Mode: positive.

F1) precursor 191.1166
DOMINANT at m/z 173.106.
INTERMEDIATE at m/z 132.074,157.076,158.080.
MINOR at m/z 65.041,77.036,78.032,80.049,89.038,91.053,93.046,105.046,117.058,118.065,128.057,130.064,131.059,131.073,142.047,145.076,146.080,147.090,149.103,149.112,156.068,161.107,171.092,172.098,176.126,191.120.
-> Tentative composition C11H15N2O+. Another ion of the same compound would help confirm this. tR 175 s.

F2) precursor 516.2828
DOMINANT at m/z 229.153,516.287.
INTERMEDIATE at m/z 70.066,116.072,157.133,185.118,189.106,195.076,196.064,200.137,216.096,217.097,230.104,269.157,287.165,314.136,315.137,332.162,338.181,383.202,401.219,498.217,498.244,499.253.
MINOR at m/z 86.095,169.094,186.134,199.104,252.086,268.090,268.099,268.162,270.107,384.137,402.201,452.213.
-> Low-mass fragments fit 86.095 C5H12N+, 70.066 C4H8N+. Formula: undetermined. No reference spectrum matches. tR 175 s.

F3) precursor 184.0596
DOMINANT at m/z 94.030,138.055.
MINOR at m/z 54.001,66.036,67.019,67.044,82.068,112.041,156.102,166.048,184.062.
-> Tentative composition C8H10NO4+. Another ion of the same compound would help confirm this. (p = 0.72). tR 172 s.
Assigned peaks: 67.019 C4H3O+; 94.030 C5H4NO+; 138.055 C7H8NO2+; 184.062 C8H10NO4+ precursor

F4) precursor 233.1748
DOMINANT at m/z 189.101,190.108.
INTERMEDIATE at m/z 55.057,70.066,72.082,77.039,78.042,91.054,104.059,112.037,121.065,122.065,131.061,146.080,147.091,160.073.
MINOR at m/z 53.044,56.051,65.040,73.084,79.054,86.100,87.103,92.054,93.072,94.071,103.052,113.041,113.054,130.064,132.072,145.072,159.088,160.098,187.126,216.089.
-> Low-mass fragments fit 72.082 C4H10N+, 70.066 C4H8N+, 56.051 C3H6N+. Formula: undetermined. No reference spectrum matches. tR 173 s.

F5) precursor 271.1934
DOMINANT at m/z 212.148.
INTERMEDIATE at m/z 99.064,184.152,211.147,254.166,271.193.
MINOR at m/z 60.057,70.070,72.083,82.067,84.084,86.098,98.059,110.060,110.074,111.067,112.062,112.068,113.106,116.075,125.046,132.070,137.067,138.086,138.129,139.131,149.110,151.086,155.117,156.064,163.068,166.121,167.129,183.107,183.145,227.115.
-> Losses from the precursor: NH3 to 254.166. Low-mass fragments fit 138.129 C9H16N+, 86.098 C5H12N+. Formula: undetermined. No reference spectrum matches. tR 174 s.

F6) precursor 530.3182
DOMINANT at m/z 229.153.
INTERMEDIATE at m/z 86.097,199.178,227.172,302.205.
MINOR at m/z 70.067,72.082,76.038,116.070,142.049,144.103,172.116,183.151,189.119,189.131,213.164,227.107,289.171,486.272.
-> Low-mass fragments fit 144.103 C7H14NO2+, 86.097 C5H12N+. Formula: undetermined. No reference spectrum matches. tR 172 s.

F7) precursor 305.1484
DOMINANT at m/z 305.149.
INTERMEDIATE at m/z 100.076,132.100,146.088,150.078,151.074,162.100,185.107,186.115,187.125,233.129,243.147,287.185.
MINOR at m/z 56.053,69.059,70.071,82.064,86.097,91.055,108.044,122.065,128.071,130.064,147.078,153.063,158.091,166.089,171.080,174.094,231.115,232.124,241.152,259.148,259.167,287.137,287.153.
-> Low-mass fragments fit 91.055 C7H7+, 86.097 C5H12N+. Formula: undetermined. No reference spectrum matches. tR 178 s.

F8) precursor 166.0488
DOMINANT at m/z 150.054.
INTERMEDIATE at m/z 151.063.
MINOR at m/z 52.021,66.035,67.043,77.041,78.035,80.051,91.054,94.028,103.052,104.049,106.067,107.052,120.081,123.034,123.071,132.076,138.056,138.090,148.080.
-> Tentative composition C8H8NO3+. tR 173 s.

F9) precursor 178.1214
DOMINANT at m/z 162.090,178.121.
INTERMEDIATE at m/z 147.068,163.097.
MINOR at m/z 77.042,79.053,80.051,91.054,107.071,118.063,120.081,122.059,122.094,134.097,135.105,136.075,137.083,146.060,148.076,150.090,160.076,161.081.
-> Tentative composition C11H16NO+. The call may need more than this one scan. tR 173 s.

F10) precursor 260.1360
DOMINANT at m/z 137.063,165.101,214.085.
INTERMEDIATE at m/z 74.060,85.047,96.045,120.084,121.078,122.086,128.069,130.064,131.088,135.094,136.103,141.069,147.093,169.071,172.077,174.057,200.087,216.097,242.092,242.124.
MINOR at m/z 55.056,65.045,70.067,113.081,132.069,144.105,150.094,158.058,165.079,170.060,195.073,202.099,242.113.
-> Low-mass fragments fit 113.081 C4H9N4+, 96.045 C5H6NO+, 74.060 C3H8NO+, 55.056 C4H7+. Formula: undetermined. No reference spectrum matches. tR 176 s.

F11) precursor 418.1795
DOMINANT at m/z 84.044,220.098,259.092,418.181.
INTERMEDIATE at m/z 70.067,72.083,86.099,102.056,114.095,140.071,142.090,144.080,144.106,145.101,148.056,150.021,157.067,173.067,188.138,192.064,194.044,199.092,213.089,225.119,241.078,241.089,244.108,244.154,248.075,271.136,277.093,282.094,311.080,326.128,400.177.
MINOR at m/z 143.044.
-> Low-mass fragments fit 145.101 C11H13+, 102.056 C4H8NO2+. Formula: undetermined. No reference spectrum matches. tR 174 s.

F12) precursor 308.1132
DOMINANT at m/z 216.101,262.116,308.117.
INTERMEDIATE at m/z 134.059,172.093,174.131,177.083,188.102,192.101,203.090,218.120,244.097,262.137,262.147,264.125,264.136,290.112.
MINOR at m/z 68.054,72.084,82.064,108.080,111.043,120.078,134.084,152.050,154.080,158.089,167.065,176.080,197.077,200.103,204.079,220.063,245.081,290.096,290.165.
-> Losses from the precursor: CO2 to 264.125, CH2O2 + H2O to 244.097. Formula: undetermined. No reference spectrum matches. tR 175 s.

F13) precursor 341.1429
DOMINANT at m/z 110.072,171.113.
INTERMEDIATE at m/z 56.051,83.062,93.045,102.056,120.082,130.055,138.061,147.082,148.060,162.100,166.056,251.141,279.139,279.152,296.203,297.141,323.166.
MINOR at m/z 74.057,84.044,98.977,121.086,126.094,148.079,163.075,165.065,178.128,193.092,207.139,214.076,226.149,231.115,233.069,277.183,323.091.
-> Low-mass fragments fit 121.086 C5H13O3+, 120.082 C8H10N+, 102.056 C4H8NO2+, 83.062 C4H7N2+. Formula: undetermined. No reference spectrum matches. tR 176 s.

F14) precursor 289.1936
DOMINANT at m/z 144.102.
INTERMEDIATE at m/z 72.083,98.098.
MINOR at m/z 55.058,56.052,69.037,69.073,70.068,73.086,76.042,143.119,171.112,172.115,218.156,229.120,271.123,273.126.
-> Low-mass fragments fit 143.119 C7H15N2O+, 98.098 C6H12N+. Formula: undetermined. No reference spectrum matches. tR 172 s.

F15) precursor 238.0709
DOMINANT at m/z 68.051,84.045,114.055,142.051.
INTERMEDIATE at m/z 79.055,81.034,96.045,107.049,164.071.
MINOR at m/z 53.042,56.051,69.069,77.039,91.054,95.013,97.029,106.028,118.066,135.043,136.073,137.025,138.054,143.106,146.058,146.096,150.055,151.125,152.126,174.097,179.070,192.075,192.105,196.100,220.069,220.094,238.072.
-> Composition C11H12NO5+; not identified further. (p = 0.99). tR 178 s.
Assigned peaks: 56.051 C3H6N+; 77.039 C6H5+; 79.055 C6H7+; 81.034 C5H5O+; 84.045 C4H6NO+; 96.045 C5H6NO+; 97.029 C5H5O2+; 107.049 C7H7O+; 114.055 C5H8NO2+; 142.051 C6H8NO3+; 164.071 C9H10NO2+; 238.072 C11H12NO5+ precursor

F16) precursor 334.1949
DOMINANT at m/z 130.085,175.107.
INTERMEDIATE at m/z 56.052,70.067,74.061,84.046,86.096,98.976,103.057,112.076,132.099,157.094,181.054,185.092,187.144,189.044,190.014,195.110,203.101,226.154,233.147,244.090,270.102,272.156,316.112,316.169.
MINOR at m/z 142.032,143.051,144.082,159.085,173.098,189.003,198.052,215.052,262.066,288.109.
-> Low-mass fragments fit 86.096 C5H12N+, 74.061 C3H8NO+. Formula: undetermined. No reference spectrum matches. tR 176 s.

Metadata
Source given for the study: vinegar
Mass spectrometer: Agilent 5977B,  TripleTOF5600
Run details: material: commercial vinegar
Project: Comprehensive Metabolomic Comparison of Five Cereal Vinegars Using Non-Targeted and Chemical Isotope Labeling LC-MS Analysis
